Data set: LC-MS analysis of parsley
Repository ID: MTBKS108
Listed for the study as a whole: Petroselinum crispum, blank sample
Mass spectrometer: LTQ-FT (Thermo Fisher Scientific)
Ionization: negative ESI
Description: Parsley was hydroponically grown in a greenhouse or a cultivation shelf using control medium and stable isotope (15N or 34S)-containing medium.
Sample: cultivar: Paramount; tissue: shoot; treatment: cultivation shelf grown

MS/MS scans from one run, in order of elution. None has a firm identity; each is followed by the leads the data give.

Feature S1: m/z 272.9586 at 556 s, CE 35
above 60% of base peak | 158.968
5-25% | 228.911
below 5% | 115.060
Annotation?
Reads as inorganic or metal-containing ion.

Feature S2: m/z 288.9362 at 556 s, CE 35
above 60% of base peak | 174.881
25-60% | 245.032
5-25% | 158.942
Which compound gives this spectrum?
Reads as inorganic or metal-containing ion.

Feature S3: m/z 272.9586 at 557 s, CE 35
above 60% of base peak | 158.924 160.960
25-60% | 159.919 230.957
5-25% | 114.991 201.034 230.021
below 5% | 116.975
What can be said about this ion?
Reads as inorganic or metal-containing ion.

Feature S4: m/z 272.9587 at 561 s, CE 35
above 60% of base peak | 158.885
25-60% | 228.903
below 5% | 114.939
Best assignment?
Reads as inorganic or metal-containing ion. A better scan would help confirm this.

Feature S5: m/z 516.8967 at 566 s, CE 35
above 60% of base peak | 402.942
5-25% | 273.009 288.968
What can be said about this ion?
Reads as inorganic or metal-containing ion.

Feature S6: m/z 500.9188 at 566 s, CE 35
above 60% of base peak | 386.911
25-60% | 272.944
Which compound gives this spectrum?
Reads as inorganic or metal-containing ion. A better scan would help confirm this.

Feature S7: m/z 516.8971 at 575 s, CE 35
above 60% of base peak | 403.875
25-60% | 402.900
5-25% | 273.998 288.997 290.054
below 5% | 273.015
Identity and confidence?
Reads as inorganic or metal-containing ion.

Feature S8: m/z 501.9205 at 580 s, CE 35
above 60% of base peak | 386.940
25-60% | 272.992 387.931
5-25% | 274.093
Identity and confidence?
Reads as inorganic or metal-containing ion.

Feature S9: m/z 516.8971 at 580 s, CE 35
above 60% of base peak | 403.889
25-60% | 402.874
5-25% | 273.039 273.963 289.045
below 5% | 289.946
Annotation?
Reads as inorganic or metal-containing ion.

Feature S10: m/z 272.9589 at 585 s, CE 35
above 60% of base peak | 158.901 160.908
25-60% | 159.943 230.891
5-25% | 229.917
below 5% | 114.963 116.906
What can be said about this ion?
Reads as inorganic or metal-containing ion.

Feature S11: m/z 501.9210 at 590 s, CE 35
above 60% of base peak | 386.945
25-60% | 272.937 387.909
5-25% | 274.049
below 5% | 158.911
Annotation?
Reads as inorganic or metal-containing ion.

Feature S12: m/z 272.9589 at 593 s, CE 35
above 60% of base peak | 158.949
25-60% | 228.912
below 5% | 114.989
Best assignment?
Reads as inorganic or metal-containing ion.

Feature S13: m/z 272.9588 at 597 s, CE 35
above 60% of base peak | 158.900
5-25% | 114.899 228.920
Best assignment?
Reads as inorganic or metal-containing ion. A better scan would help confirm this.

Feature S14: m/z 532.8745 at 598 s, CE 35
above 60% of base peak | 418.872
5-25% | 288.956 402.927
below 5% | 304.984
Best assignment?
Reads as inorganic or metal-containing ion. A better scan would help confirm this.

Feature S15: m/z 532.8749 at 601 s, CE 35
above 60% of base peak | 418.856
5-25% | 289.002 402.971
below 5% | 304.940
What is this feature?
Reads as inorganic or metal-containing ion.

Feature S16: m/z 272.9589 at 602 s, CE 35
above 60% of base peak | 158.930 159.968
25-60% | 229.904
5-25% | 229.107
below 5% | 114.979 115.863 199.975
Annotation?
Reads as inorganic or metal-containing ion.

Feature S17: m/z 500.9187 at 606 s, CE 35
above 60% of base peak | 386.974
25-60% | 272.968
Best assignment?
Reads as inorganic or metal-containing ion.

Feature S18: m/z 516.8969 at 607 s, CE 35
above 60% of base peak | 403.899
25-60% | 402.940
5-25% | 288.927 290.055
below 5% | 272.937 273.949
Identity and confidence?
Reads as inorganic or metal-containing ion.

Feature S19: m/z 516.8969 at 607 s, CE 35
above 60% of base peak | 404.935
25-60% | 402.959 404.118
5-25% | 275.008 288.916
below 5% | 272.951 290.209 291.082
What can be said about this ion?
Reads as inorganic or metal-containing ion. A better scan would help confirm this.

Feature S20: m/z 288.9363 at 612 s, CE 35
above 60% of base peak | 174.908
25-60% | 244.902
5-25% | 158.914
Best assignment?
Reads as inorganic or metal-containing ion. A better scan would help confirm this.

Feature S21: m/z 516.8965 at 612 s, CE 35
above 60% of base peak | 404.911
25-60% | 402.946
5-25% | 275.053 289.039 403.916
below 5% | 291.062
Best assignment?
Reads as inorganic or metal-containing ion. A better scan would help confirm this.

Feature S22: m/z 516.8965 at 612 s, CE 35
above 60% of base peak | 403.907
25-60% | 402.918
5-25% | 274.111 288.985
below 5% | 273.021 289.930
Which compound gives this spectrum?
Reads as inorganic or metal-containing ion. A better scan would help confirm this.

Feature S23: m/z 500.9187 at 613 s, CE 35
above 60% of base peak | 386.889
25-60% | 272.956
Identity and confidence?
Reads as inorganic or metal-containing ion.

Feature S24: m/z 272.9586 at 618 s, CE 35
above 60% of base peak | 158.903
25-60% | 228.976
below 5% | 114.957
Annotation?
Reads as inorganic or metal-containing ion.

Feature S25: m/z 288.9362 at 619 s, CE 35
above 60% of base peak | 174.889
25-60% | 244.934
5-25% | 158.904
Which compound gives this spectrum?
Reads as inorganic or metal-containing ion.

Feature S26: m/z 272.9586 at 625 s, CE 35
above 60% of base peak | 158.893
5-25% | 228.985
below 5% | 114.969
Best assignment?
Reads as inorganic or metal-containing ion. A better scan would help confirm this.

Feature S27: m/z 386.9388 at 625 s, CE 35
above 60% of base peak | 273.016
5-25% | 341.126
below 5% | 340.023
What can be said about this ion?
Reads as inorganic or metal-containing ion. A better scan would help confirm this.

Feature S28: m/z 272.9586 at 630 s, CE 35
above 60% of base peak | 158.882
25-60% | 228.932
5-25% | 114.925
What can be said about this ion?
Reads as inorganic or metal-containing ion.

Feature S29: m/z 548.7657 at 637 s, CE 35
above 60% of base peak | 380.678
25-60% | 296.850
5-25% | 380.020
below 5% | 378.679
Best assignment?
Reads as inorganic or metal-containing ion.
